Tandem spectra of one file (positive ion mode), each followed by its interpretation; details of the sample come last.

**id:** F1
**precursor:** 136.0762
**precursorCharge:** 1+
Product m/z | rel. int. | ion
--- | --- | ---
136.076 | 999 | C8H10NO+ (precursor)
122.020 | 628 | 
91.054 | 569 | C7H7+ loss of CH3NO
113.019 | 233 | 
71.050 | 229 | C4H7O+ loss of C4H3N
94.065 | 163 | C6H8N+ loss of C2H2O
81.070 | 126 | C6H9+ loss of C2HNO
110.060 | 119 | C6H8NO+ loss of C2H2
94.012 | 112 | 
109.065 | 98 | C7H9O+ loss of HCN
Annotation: Ion formula C8H10NO+; adduct and structure open. Retention time: 22 s.

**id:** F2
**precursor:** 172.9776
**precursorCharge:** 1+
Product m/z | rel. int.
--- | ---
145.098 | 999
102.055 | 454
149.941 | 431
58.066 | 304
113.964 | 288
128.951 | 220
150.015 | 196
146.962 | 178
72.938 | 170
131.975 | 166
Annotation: No formula scored well. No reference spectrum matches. Retention time: 24 s.

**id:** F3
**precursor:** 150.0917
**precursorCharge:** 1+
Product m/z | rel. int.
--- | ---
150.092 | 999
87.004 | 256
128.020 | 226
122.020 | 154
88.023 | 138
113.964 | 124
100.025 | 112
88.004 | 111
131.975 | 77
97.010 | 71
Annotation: No formula scored well. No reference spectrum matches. Retention time: 25 s.

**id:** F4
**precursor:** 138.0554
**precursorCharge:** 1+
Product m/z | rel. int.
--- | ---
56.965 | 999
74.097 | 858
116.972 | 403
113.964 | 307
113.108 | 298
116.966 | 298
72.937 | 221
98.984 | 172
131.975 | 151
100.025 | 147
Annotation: Ion formula probably C7H8NO2+. This spectrum alone may not be enough to confirm it. Much of the strong signal is not assigned to this ion. Retention time: 29 s.

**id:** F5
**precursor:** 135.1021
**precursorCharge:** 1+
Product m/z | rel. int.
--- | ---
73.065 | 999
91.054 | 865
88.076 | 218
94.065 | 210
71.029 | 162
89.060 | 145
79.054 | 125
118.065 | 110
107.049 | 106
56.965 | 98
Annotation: Ion formula probably C6H15O3+. This spectrum alone may not be enough to confirm it. Retention time: 43 s.

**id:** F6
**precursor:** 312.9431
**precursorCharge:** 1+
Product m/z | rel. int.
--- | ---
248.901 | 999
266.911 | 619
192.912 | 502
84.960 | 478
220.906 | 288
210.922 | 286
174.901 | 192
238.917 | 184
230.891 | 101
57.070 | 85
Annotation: Reads as inorganic or metal-containing ion. Retention time: 50 s.

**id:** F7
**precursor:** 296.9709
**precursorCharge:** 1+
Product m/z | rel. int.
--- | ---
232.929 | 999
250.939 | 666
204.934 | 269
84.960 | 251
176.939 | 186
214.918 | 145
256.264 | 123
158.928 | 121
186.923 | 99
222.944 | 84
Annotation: Reads as inorganic or metal-containing ion. Retention time: 68 s.

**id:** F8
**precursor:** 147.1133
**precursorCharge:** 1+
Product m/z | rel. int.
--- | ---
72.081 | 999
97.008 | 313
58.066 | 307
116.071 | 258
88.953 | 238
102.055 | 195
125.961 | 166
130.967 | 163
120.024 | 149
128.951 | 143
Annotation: Ion formula C6H15N2O2+; adduct and structure open. Retention time: 70 s.

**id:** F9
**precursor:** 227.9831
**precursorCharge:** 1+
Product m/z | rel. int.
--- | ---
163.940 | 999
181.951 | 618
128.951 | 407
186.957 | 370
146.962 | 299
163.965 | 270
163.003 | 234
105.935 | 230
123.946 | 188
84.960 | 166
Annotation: Reads as inorganic or metal-containing ion. Retention time: 76 s.

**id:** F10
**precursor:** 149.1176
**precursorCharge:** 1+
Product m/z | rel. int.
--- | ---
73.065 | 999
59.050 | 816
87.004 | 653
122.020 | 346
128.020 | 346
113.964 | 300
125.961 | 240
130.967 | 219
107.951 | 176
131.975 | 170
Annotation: Ion C7H17O3+, likely [M+H]+ of C7H16O3; structure open. Much of the strong signal is not assigned to this ion. Retention time: 81 s.

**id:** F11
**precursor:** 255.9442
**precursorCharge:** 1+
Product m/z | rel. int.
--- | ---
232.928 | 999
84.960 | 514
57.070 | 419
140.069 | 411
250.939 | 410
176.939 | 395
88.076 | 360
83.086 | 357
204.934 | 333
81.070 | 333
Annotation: No formula scored well. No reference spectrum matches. Retention time: 99 s.

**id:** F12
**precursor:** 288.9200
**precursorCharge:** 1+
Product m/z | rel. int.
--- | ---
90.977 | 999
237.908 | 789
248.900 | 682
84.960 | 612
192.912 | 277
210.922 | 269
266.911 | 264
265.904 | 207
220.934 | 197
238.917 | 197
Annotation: Reads as inorganic or metal-containing ion. Retention time: 104 s.

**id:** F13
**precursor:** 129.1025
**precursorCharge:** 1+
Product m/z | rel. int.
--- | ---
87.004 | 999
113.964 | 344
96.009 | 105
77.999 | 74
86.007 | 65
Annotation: Ion formula C6H13N2O+; adduct and structure open. Another ion of the same compound would help confirm this. Much of the strong signal is not assigned to this ion. Retention time: 107 s.

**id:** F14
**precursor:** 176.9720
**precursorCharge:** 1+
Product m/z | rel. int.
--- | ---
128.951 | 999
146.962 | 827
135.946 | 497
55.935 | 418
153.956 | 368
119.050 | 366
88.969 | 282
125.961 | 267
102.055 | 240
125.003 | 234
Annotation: Reads as inorganic or metal-containing ion. Retention time: 112 s.

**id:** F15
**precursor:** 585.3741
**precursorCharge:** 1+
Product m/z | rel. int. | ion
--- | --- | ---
102.092 | 999 | C5H12NO+
202.108 | 295 | C9H16NO4+
585.375 | 224 | C30H53N2O9+ (precursor)
123.117 | 142 | C9H15+
84.081 | 117 | C5H10N+
284.186 | 114 | C15H26NO4+
128.107 | 59 | C7H14NO+
145.050 | 55 | C6H9O4+
184.170 | 41 | C11H22NO+
103.095 | 41 | 
Annotation: Ion formula probably C30H53N2O9+. Retention time: 113 s.
Ranked candidates for C30H52N2O9 [M+H]+: CC1(C)CC(OC(=O)CCC(=O)OC2CC(C)(C)N(CCOC(=O)CCC(=O)O)C(C)(C)C2)CC(C)(C)N1CCO (in silico) (0.10); something else (0.90)

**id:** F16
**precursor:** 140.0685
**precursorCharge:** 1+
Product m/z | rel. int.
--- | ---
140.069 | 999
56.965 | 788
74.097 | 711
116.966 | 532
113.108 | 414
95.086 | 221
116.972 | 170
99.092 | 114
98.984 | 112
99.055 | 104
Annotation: Ion formula probably C5H11NNaO2+. Another ion of the same compound would help confirm this. Much of the strong signal is not assigned to this ion. Retention time: 122 s.

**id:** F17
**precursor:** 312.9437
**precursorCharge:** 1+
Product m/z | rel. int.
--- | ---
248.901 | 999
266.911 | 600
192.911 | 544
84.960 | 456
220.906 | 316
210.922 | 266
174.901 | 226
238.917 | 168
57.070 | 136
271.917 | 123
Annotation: Reads as inorganic or metal-containing ion. Retention time: 123 s.

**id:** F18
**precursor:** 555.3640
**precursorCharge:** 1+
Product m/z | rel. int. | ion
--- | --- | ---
84.081 | 999 | C5H10N+
216.124 | 757 | C10H18NO4+
58.066 | 719 | C3H8N+
298.202 | 640 | C16H28NO4+
555.364 | 490 | C29H51N2O8+ (precursor)
166.159 | 472 | C11H20N+
123.117 | 401 | C9H15+
140.144 | 352 | C9H18N+
81.070 | 101 | C6H9+
159.065 | 98 | C7H11O4+
Annotation: Ion C29H51N2O8+, likely [M+H]+ of C29H50N2O8; structure open. Retention time: 131 s.

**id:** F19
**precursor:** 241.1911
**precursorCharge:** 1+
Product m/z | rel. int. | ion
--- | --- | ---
159.969 | 999 | 
154.123 | 902 | C9H16NO+ loss of C4H9NO
196.134 | 856 | C11H18NO2+ loss of C2H7N
177.980 | 835 | 
137.097 | 427 | C9H13O+
80.948 | 395 | 
131.975 | 366 | 
149.985 | 353 | 
81.070 | 294 | C6H9+
95.086 | 261 | C7H11+
Annotation: Ion formula probably C13H25N2O2+. Retention time: 141 s.

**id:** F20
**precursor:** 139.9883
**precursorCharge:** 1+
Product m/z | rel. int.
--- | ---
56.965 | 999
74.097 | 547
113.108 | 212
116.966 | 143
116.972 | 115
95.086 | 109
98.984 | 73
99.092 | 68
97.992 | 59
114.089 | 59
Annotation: No formula scored well. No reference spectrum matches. Retention time: 150 s.

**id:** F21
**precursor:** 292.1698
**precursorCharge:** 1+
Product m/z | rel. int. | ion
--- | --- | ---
292.170 | 999 | C20H22NO+ (precursor)
84.081 | 556 | C5H10N+
160.061 | 321 | 
229.101 | 260 | C18H13+ loss of C2H9NO
132.066 | 238 | 
58.066 | 236 | C3H8N+
219.117 | 197 | C17H15+ loss of C3H7NO
91.054 | 150 | C7H7+
247.112 | 146 | C18H15O+ loss of C2H7N
80.948 | 90 | 
Annotation: Ion C20H22NO+, likely [M+H]+ of C20H21NO; structure open. Likely class: Dibenzocycloheptenes. Retention time: 191 s.
Ranked candidates for C20H21NO [M+H]+: CN(C)CCC=C1c2ccccc2C2OC2c2ccccc21 (0.22); CN(C)CCC=C1c2ccccc2CC(=O)c2ccccc21 (in silico) (0.06); CN(C)CC1CC2=C(O1)c1ccccc1Cc1ccccc12 (0.03); something else (0.69)

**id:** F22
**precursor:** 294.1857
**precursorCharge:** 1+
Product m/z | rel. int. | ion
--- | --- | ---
58.066 | 999 | C3H8N+
276.175 | 827 | C20H22N+ loss of H2O
84.081 | 361 | C5H10N+
277.178 | 206 | 
90.977 | 92 | 
231.117 | 68 | C18H15+ loss of C2H9NO
80.948 | 60 | 
294.186 | 55 | C20H24NO+ (precursor)
216.094 | 44 | 
Annotation: Tentatively E-10-Hydroxyamitriptyline, CN(C)CCC=C1c2ccccc2CC(O)c2ccccc21 (C20H23NO, [M+H]+). Likely class: Dibenzocycloheptenes. Retention time: 203 s.
Ranked candidates for C20H23NO [M+H]+: E-10-Hydroxyamitriptyline, CN(C)CCC=C1c2ccccc2CC(O)c2ccccc21 (0.70); CN(C)CCCC1(O)c2ccccc2C=Cc2ccccc21 (0.07); something else (0.23)

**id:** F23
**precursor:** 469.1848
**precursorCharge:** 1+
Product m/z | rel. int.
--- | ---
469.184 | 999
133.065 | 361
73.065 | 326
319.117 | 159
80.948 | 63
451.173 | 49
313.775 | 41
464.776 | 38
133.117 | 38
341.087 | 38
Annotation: Losses from the precursor: H2O to 451.173. Candidate ion formulas, none certain: C24H30NaO8+ (62% of fragment height); C21H29N2O10+ (63% of fragment height). The first would be C24H30O8 as [M+Na]+. Assuming C24H30NaO8+: assigned ions: 451.173 C24H28NaO7+, 133.065 C9H9O+, 73.065 C4H9O+. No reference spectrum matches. Retention time: 240 s.

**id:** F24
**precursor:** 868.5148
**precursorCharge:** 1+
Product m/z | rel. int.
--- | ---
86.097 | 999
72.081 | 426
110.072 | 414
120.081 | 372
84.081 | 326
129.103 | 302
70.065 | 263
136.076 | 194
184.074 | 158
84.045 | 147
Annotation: Small ions: 120.081 C8H10N+, 86.097 C5H12N+, 84.081 C5H10N+, 84.045 C4H6NO+, 72.081 C4H10N+, 70.065 C4H8N+. Often a marker: 120.081 (phenylalanine immonium), 84.081 (lysine or pipecolate immonium), 70.065 (proline immonium); isomers are possible. No formula scored well. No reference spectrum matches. Retention time: 246 s.

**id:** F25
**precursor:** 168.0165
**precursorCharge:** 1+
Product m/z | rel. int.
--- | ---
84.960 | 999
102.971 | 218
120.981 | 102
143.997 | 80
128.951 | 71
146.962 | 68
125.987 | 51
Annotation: Reads as inorganic or metal-containing ion. Retention time: 268 s.

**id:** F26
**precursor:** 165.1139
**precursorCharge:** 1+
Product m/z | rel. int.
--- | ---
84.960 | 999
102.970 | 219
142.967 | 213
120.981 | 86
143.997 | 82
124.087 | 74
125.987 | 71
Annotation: Ion formula probably C8H13N4+. Much of the strong signal is not assigned to this ion. Retention time: 276 s.

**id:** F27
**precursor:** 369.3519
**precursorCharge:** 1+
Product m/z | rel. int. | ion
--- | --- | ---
268.264 | 999 | 
147.117 | 401 | C11H15+
369.352 | 341 | C27H45+ (precursor)
161.133 | 321 | C12H17+
109.102 | 314 | C8H13+
95.086 | 304 | C7H11+
81.070 | 290 | C6H9+
135.117 | 268 | C10H15+
83.086 | 192 | C6H11+
175.149 | 188 | C13H19+
Annotation: Ion formula probably C27H45+. Retention time: 286 s.

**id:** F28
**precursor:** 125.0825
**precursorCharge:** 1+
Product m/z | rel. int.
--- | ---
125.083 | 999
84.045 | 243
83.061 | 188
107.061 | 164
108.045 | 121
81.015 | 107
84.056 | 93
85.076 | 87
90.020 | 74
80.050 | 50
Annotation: Ion formula probably C5H9N4+. Retention time: 299 s.

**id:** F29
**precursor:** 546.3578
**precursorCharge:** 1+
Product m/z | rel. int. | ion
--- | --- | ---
184.074 | 999 | 
104.107 | 878 | C5H14NO+
86.097 | 225 | C5H12N+
125.000 | 74 | 
60.081 | 60 | C3H10N+
546.357 | 60 | C26H54NNaO7P+ (precursor)
185.077 | 52 | 
105.111 | 50 | 
Annotation: Ion formula probably C26H54NNaO7P+. Another ion of the same compound would help confirm this. Retention time: 308 s.

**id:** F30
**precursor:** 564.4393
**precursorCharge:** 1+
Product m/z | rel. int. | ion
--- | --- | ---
104.107 | 999 | C5H14NO+
184.074 | 342 | C5H15NO4P+
86.097 | 130 | C5H12N+
125.000 | 68 | C2H6O4P+
60.081 | 47 | C3H10N+
564.439 | 43 | C30H63NO6P+ (precursor)
Annotation: Ion C30H63NO6P+, likely [M+H]+ of C30H62NO6P; structure open. Likely class: Glycerophospholipids. Retention time: 310 s.

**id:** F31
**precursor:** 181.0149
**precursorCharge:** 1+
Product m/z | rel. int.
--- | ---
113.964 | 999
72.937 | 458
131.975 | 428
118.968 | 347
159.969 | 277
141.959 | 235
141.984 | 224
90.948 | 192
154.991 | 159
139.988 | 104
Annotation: Reads as inorganic or metal-containing ion. Retention time: 310 s.

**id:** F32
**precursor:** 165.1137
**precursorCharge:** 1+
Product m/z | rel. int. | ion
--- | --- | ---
124.087 | 999 | C6H10N3+ loss of C2H3N
142.967 | 720 | 
125.083 | 556 | C5H9N4+ loss of C3H4
165.114 | 519 | C8H13N4+ (precursor)
83.061 | 494 | C4H7N2+ loss of C4H6N2
84.960 | 294 | 
148.087 | 266 | C8H10N3+ loss of NH3
125.071 | 163 | 
59.061 | 131 | C2H7N2+
120.081 | 104 | 
Annotation: Ion formula probably C8H13N4+. Retention time: 319 s.

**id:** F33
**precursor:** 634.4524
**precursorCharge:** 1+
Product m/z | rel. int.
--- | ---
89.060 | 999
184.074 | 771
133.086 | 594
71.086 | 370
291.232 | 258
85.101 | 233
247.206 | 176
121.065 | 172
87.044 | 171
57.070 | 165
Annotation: Small ions: 89.060 C4H9O2+, 87.044 C4H7O2+, 85.101 C6H13+, 71.086 C5H11+, 57.070 C4H9+. Often a marker: 89.060 (polyethylene glycol unit); isomers are possible. No formula scored well. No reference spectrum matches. Retention time: 321 s.

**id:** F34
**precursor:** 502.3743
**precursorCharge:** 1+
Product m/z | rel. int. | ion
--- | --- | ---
89.060 | 999 | 
133.086 | 591 | 
121.065 | 455 | C8H9O+
71.086 | 393 | C5H11+
165.091 | 361 | C10H13O2+
359.207 | 316 | C18H31O7+
85.101 | 224 | C6H13+
291.232 | 216 | 
247.206 | 175 | C17H27O+
57.070 | 162 | C4H9+
Annotation: Tentatively CCCCCCCCCc1ccc(OCCOCCOCCOCCOCCOCCO)cc1 or a related isomer (C27H48O7, [M+NH4]+). Likely class: Benzene and substituted derivatives. Retention time: 323 s.
Ranked candidates for C27H48O7 [M+NH4]+: CCCCCCC(C)(C)c1ccc(OCCOCCOCCOCCOCCOCCO)cc1 (0.21); CCCCCCCCCc1ccc(OCCOCCOCCOCCOCCOCCO)cc1 (0.14); something else (0.65)

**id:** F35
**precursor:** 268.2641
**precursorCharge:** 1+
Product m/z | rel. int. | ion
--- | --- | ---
268.264 | 999 | C17H34NO+ (precursor)
226.253 | 478 | C15H32N+ loss of C2H2O
83.086 | 462 | C6H11+
60.045 | 361 | C2H6NO+
69.070 | 344 | C5H9+
57.070 | 235 | C4H9+
97.101 | 220 | C7H13+
111.117 | 175 | C8H15+
71.086 | 132 | C5H11+
55.055 | 126 | C4H7+
Annotation: Ion formula probably C17H34NO+. Retention time: 459 s.

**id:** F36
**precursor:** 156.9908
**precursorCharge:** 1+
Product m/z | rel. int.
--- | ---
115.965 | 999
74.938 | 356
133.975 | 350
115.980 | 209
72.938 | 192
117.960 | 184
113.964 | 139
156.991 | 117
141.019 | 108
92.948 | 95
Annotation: Reads as inorganic or metal-containing ion. Retention time: 466 s.

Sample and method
Organism or sample type: Mus musculus
MS platform: Q Exactive
Preparation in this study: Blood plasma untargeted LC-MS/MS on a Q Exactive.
Material: blood plasma
Time: 10 weeks
Dataset: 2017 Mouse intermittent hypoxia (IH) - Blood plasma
